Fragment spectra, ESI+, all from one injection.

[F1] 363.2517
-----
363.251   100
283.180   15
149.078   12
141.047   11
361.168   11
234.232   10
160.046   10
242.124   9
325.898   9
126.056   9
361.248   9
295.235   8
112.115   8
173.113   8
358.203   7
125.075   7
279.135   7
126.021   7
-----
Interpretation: Tentative composition C22H35O4+. This scan alone may not settle the call. Elutes at 8.3 min.

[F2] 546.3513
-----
546.353   100 C26H54NNaO7P+ precursor
487.284   41 C23H45NaO7P+ loss of C3H9N
488.286   19
104.106   18 C5H14NO+
543.339   9
342.318   8 C24H40N+
544.429   6
341.307   6
146.981   6 C2H5NaO4P+
543.451   6
148.008   5
184.075   5
363.302   5
382.706   4
135.123   4
431.314   4
396.805   4
220.108   4
-----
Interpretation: Tentatively the lipid LPC 18:0 (C26H54NO7P, [M+Na]+). Elutes at 8.3 min.

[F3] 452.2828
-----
180.034   100 C5H10NO4S+
162.022   87 C5H8NO3S+
120.014   30
81.071   26 C6H9+
163.024   25
121.103   22 C9H13+
450.357   16
280.304   16
138.020   15
161.134   14
137.138   13
273.270   12
217.198   11 C13H29S+
390.310   11
95.084   11 C7H11+
191.180   10 C14H23+
321.281   9 C21H37O2+
129.030   9
-----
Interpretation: Ion C25H42NO4S+, likely [M+H]+ of C25H41NO4S; structure open. This scan alone may not settle the call. Elutes at 8.2 min.
Chance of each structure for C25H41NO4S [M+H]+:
  CC(=O)NC(CS(=O)CC=C(C)CCC=C(C)CCC=C(C)CCC=C(C)C)C(=O)O: 34%
  none of these: 66%

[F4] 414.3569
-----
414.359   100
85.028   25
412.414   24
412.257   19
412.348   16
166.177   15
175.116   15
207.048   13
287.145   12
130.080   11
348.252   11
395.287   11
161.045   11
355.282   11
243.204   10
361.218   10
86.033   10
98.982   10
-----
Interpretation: Tentative composition C24H48NO4+. This scan alone may not settle the call. Much of the strong signal is not assigned to this ion. Elutes at 8.4 min.

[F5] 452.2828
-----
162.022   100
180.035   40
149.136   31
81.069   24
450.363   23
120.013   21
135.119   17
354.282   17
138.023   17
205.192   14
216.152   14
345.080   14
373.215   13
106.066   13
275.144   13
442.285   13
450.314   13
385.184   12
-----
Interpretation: Tentative composition C25H42NO4S+. Elutes at 8.2 min.

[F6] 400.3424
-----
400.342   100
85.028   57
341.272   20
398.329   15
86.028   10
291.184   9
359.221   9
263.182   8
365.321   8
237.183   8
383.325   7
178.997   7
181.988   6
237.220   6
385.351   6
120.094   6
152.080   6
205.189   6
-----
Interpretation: The ion is C23H46NO4+. Elutes at 8.3 min.

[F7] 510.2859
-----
510.288   100 C25H45NNaO6S+ precursor
339.289   48
237.092   36
507.366   34
508.374   32
184.078   15
149.129   12
476.274   11
340.291   10
121.100   9
195.137   9 C12H19O2+
475.288   9
136.039   9 C7H6NO2+
177.169   8
369.392   8
459.371   8
507.320   8
507.550   8
-----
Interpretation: Tentative composition C25H45NNaO6S+. Another ion of the same compound would help confirm this. Elutes at 8.1 min.

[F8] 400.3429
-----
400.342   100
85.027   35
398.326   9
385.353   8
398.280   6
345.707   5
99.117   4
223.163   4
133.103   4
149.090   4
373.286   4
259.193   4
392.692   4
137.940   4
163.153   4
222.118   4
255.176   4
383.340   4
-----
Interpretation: Tentative composition C23H46NO4+. Elutes at 8.3 min.

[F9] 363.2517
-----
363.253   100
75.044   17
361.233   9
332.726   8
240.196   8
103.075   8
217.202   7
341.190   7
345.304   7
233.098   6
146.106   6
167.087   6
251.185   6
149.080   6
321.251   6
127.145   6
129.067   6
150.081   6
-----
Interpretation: Tentative composition C22H35O4+. This scan alone may not settle the call. Elutes at 8.5 min.

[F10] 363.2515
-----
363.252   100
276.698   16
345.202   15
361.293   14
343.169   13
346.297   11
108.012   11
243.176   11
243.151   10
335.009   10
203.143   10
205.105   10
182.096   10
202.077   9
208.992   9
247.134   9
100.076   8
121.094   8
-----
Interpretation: Tentative composition C22H35O4+. This scan alone may not settle the call. Elutes at 8.3 min.

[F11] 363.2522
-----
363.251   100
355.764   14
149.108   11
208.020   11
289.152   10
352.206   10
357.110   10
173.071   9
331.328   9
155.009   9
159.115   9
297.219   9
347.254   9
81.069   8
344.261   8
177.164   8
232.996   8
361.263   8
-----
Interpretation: Tentative composition C22H35O4+. This scan alone may not settle the call. Elutes at 8.3 min.

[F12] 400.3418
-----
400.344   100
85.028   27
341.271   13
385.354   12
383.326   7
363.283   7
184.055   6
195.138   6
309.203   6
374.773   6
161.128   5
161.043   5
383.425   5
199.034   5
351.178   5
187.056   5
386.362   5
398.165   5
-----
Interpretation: Tentative composition C23H46NO4+. Elutes at 8.4 min.

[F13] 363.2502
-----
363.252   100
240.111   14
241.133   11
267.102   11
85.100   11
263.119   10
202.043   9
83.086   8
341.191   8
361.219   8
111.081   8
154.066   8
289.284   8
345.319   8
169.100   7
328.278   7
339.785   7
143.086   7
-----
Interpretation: Tentative composition C22H35O4+. This scan alone may not settle the call. Elutes at 8.3 min.

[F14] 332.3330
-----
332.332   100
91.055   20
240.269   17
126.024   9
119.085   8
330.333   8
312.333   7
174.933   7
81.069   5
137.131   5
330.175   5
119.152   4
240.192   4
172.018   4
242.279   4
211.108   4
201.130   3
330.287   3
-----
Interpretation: [M]+ of C23H42N; a weak lead is Benzyl-dimethyl-tetradecylammonium, CCCCCCCCCCCCCC[N+](C)(C)Cc1ccccc1 or something close to it. Elutes at 8.2 min.

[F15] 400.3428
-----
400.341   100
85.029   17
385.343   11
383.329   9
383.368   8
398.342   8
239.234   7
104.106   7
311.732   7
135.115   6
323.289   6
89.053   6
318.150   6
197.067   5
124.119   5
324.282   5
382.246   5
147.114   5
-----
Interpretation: Tentative composition C23H46NO4+. Elutes at 8.3 min.

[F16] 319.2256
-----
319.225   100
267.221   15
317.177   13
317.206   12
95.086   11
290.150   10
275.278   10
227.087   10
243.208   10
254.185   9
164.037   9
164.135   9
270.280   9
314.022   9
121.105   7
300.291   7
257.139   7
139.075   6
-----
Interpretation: Tentative composition C20H31O3+. This scan alone may not settle the call. Elutes at 8.1 min.

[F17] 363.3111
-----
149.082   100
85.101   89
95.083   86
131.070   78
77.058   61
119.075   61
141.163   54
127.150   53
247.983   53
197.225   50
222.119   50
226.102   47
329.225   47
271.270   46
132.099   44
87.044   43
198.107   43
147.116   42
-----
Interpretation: Tentative composition C20H43O5+. This scan alone may not settle the call. Elutes at 8.4 min.

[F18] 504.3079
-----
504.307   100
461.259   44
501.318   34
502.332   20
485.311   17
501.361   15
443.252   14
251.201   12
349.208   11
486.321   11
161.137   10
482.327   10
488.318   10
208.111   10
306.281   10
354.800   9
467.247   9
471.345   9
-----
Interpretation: Tentative composition C23H48NNaO7P+. This scan alone may not settle the call. Elutes at 8.3 min.

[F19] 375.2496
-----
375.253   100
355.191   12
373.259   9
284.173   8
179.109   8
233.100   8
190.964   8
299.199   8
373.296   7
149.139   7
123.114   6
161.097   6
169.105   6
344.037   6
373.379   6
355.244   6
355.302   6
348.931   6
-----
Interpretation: Tentative composition C21H36NaO4+. This scan alone may not settle the call. Elutes at 8.5 min.

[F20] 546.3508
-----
546.354   100 C26H54NNaO7P+ precursor
487.281   45 C23H45NaO7P+ loss of C3H9N
104.107   28 C5H14NO+
341.307   16
488.285   13
543.350   7
146.983   5
184.072   4
187.146   4
531.366   4
543.859   3
268.301   3 C18H38N+
529.341   3
544.347   2
117.071   2 C9H9+
152.110   2
106.113   2
173.098   2 C12H13O+
-----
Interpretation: Ion C26H54NNaO7P+, likely [M+Na]+ of C26H54NO7P; structure open. Elutes at 8.4 min.

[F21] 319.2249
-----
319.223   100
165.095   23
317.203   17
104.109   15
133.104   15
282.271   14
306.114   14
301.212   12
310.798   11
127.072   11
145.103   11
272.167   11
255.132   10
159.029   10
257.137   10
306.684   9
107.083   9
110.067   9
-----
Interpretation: Tentative composition C20H31O3+. This scan alone may not settle the call. Elutes at 8.2 min.

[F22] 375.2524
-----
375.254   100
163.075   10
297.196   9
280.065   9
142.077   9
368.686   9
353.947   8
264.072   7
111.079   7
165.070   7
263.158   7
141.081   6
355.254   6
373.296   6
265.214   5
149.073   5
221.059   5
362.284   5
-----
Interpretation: Tentative composition C21H36NaO4+. This scan alone may not settle the call. Elutes at 8.5 min.

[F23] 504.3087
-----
504.305   100 C23H48NNaO7P+ precursor
461.261   68 C21H43NaO7P+ loss of C2H5N
501.323   34
502.357   28
462.272   24
489.339   17
485.290   13
239.180   13 C18H23+
329.748   12
207.130   10
359.299   10
502.294   10
363.664   9
484.302   9
235.116   9
398.264   9
238.242   9
246.158   9
-----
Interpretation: Tentatively the lipid LPE 18:0 (C23H48NO7P, [M+Na]+). This scan alone may not settle the call. Elutes at 8.3 min.

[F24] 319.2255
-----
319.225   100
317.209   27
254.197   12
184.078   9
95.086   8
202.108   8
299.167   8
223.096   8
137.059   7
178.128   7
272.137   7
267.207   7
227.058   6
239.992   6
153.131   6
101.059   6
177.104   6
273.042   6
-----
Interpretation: Tentative composition C20H31O3+. This scan alone may not settle the call. Elutes at 8.2 min.

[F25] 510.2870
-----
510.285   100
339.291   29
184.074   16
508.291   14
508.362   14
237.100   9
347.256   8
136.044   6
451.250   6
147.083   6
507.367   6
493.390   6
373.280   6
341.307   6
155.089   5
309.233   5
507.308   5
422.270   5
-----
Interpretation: No formula scored well. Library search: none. Elutes at 8.2 min.

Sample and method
Species: Mus musculus
Mass spectrometer: maXis
Preparation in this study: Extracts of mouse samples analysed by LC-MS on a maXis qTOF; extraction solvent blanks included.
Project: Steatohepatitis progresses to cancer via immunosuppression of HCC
